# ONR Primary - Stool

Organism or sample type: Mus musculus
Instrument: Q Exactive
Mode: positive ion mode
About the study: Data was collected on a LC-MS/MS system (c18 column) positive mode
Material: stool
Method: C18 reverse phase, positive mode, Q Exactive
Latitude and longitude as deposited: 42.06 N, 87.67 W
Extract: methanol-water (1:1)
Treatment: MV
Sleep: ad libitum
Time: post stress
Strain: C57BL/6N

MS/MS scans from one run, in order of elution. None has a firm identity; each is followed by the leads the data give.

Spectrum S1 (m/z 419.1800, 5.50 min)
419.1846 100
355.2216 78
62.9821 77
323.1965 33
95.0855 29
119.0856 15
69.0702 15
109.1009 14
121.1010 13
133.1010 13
Fragments with one fitting formula: 133.1010 C10H13+, 121.1010 C9H13+, 119.0856 C9H11+, 109.1009 C8H13+, 95.0855 C7H11+, 69.0702 C5H9+. No formula scored well. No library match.

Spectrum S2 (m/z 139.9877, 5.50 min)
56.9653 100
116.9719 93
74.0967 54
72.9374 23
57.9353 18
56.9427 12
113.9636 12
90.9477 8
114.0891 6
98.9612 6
Likely inorganic or metal-containing ion. (p = 0.80)

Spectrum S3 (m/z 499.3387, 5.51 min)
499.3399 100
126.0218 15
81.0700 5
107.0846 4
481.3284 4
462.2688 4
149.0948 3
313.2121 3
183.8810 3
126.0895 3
Ion formula C29H48NaO5+; adduct and structure open. This scan alone may not settle the call.

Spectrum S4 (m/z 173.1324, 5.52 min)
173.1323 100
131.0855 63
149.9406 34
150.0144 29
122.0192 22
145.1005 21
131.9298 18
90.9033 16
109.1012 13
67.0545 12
Ion formula C13H17+; adduct and structure open.

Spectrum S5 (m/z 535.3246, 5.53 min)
535.3244 100 C28H48NaO8+ precursor
297.1675 23 C14H26NaO5+
279.1562 22 C14H24NaO4+
261.1463 8 C14H22NaO3+
95.0854 7 C7H11+
135.1161 5 C10H15+
128.0348 5
352.8844 5
133.1021 4 C10H13+
Best ion formula, uncertain: C28H48NaO8+. This scan alone may not settle the call. (p = 0.70)

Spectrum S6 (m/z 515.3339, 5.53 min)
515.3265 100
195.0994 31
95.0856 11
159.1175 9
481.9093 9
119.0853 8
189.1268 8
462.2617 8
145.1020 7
Fragments with one fitting formula: 159.1175 C12H15+, 119.0853 C9H11+, 95.0856 C7H11+. No formula scored well. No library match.

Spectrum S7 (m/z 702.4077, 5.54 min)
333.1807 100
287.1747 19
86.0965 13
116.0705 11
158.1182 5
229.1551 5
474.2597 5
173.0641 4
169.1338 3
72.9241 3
Fragments with one fitting formula: 158.1182 C8H16NO2+, 116.0705 C5H10NO2+, 86.0965 C5H12N+. No formula scored well. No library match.

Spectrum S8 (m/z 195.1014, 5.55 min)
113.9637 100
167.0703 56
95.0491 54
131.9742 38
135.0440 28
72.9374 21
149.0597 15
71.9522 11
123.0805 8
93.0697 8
Ion C11H15O3+, likely [M+H]+ of C11H14O3; structure open.

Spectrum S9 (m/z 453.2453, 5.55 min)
453.2459 100 C22H38NaO8+ precursor
281.1357 33 C13H22NaO5+
267.1203 24 C12H20NaO5+
367.2154 13
209.1147 11 C10H18NaO3+
223.1311 7 C11H20NaO3+
195.0995 5 C9H16NaO3+
123.1166 4 C9H15+
237.1453 4 C12H22NaO3+
109.1011 4 C8H13+
Best ion formula, uncertain: C22H38NaO8+. (p = 0.55)

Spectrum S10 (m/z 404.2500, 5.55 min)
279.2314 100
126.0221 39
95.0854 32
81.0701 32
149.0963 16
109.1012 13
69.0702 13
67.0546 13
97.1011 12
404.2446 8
Fragments with one fitting formula: 149.0963 C10H13O+, 109.1012 C8H13+, 97.1011 C7H13+, 95.0854 C7H11+, 81.0701 C6H9+, 69.0702 C5H9+, 67.0546 C5H7+. No formula scored well. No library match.

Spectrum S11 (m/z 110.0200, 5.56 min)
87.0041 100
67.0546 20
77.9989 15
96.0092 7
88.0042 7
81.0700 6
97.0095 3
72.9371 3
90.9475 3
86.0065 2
No formula scored well. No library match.

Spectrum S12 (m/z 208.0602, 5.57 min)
162.0549 100 C9H8NO2+
84.9598 37
95.0491 10 C6H7O+
143.9967 10
167.0697 9
149.0595 6 C9H9O2+
102.9705 6
190.0496 5 C10H8NO3+
125.9863 5
163.0582 4
Ion C10H10NO4+, likely [M+H]+ of C10H9NO4; structure open. (p = 0.87)

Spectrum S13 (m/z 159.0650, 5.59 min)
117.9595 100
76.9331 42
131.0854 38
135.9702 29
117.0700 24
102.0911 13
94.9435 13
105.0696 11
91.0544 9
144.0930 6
Likely inorganic or metal-containing ion. This scan alone may not settle the call. (p = 0.78)

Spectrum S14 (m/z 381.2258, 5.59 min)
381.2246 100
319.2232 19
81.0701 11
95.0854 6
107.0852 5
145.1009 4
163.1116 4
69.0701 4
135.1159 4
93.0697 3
Fragments with one fitting formula: 163.1116 C11H15O+, 145.1009 C11H13+, 107.0852 C8H11+, 95.0854 C7H11+, 93.0697 C7H9+, 81.0701 C6H9+, 69.0701 C5H9+. No formula scored well. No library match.

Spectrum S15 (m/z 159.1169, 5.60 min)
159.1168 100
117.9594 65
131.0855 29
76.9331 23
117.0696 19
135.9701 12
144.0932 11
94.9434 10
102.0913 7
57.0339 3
Ion formula C12H15+; adduct and structure open.

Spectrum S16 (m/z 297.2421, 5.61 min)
81.0700 100 C6H9+
279.2316 92 C18H31O2+
95.0855 86 C7H11+
67.0546 74 C5H7+
109.1012 58 C8H13+
93.0699 47 C7H9+
121.1011 44 C9H13+
135.1165 42 C10H15+
69.0702 42 C5H9+
107.0855 41 C8H11+
Tentatively the lipid FA 18:1;O2 (C18H34O4, [M+H-H2O]+). (p = 0.54)

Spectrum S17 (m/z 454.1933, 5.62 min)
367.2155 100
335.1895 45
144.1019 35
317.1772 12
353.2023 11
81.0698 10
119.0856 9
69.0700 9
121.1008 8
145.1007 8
Fragments with one fitting formula: 145.1007 C11H13+, 144.1019 C7H14NO2+, 121.1008 C9H13+, 119.0856 C9H11+, 81.0698 C6H9+, 69.0700 C5H9+. No formula scored well. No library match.

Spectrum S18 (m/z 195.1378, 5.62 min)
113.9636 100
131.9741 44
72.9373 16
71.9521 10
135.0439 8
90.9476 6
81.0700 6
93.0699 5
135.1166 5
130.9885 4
Ion C12H19O2+, likely [M+H]+ of C12H18O2; structure open. Some main peaks are unassigned, so the spectrum may be mixed.

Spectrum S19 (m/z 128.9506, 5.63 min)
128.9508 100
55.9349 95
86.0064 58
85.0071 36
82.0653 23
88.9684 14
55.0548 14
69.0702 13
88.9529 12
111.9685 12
Likely inorganic or metal-containing ion. (p = 0.80)

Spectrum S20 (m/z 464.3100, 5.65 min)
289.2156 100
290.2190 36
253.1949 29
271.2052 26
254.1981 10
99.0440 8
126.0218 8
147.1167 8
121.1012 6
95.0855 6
Fragments with one fitting formula: 147.1167 C11H15+, 121.1012 C9H13+, 99.0440 C5H7O2+, 95.0855 C7H11+. No formula scored well. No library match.

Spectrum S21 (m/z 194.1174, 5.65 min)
194.1173 100 C11H16NO2+ precursor
135.0439 64 C8H7O2+
111.9683 22
58.0656 19 C3H8N+
71.9521 16
129.9791 9
112.9664 8
112.9782 8
148.9768 8
133.1009 6 C10H13+
Ion C11H16NO2+, likely [M]+ of C11H16NO2; structure open. (p = 0.71).
Possible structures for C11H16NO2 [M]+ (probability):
  (4-carboxyphenyl)methyl-trimethylazanium, C[N+](C)(C)Cc1ccc(C(=O)O)cc1 0.53
  something else 0.47

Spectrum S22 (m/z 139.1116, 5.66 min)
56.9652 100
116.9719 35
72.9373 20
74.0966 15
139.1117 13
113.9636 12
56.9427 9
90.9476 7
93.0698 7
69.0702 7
Ion formula C9H15O+; adduct and structure open. Possibly formed in the source. Some main peaks are unassigned, so the spectrum may be mixed.

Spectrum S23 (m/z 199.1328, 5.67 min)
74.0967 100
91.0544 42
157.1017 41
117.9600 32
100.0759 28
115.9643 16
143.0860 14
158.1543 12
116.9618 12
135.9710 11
Ion formula C11H19O3+; adduct and structure open. This scan alone may not settle the call. Some main peaks are unassigned, so the spectrum may be mixed.

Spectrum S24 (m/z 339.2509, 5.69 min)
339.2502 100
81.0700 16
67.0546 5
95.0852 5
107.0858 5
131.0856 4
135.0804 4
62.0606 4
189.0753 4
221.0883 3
Fragments with one fitting formula: 135.0804 C9H11O+, 131.0856 C10H11+, 107.0858 C8H11+, 95.0852 C7H11+, 81.0700 C6H9+, 67.0546 C5H7+, 62.0606 C2H8NO+. No formula scored well. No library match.

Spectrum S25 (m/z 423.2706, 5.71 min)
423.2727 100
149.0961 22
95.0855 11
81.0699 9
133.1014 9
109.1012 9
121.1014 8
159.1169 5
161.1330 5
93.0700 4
Fragments with one fitting formula: 161.1330 C12H17+, 159.1169 C12H15+, 149.0961 C10H13O+, 133.1014 C10H13+, 121.1014 C9H13+, 109.1012 C8H13+, 95.0855 C7H11+, 93.0700 C7H9+, 81.0699 C6H9+. Ranked ion formulas (unconfirmed): C22H38F3O4+ 0.17. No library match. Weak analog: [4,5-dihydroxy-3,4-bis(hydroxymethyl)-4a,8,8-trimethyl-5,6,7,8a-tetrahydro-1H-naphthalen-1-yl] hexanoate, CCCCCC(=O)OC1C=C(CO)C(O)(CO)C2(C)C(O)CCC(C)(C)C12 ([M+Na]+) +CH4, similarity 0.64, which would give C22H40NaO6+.

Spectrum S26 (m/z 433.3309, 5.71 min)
273.2210 100 C19H29O+
255.2106 86 C19H27+
415.3212 33 C27H43O3+
147.1171 17 C11H15+
433.3312 17 C27H45O4+ precursor
161.1328 15 C12H17+
173.1324 10 C13H17+
357.2815 7
81.0699 6 C6H9+
416.2422 6
[M+H]+ of C27H44O4; a weak lead is Barbourgenin, CC1C2C(CC3C4CCC5CC(O)CCC5(C)C4CCC32C)OC12CCC(CO)CO2 or something close to it. (p = 0.50).
Possible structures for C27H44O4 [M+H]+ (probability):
  Barbourgenin, CC1C2C(CC3C4CCC5CC(O)CCC5(C)C4CCC32C)OC12CCC(CO)CO2 0.05
  CC1C2C(CC3C4CCC5CC(O)CCC5(C)C4CCC32C)OC12CCC(C)(O)CO2 0.05
  CC1COC2(OC3CC4C5CCC6CC(O)CCC6(C)C5CCC4(C)C3C2C)C(O)C1 0.04
  CC1COC(C2(O)OC3CC4C5CCC6CC(O)CCC6(C)C5CCC4(C)C3C2C)C1 0.03
  something else 0.83

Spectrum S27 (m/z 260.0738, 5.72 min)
245.0504 100 C13H11NO2S+•
260.0736 82 C14H14NO2S+ precursor
225.1327 10
246.0537 6
228.0476 5 C13H10NOS+
216.1275 3
95.0857 3
230.0272 3
109.1013 2
203.0394 2
Best ion formula, uncertain: C14H14NO2S+. (p = 0.53)

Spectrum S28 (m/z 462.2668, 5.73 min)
126.0219 100 C2H8NO3S+
337.2522 74 C24H33O+
462.2661 63 C26H40NO4S+ precursor
319.2419 47 C24H31+
209.1324 44 C16H17+
271.2056 35 C19H27O+
227.1433 34 C16H19O+
208.0641 24 C7H14NO4S+
159.1166 23 C12H15+
199.1480 21 C15H19+
Best ion formula, uncertain: C26H40NO4S+. (p = 0.64)

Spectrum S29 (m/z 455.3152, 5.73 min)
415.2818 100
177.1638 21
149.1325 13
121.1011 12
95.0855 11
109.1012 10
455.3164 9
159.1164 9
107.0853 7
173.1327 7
Best ion formula, uncertain: C29H43O4+.

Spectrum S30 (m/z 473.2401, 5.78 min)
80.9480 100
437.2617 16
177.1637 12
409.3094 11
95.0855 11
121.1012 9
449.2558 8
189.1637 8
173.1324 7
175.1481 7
Fragments with one fitting formula: 173.1324 C13H17+, 121.1012 C9H13+, 95.0855 C7H11+. No formula scored well. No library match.
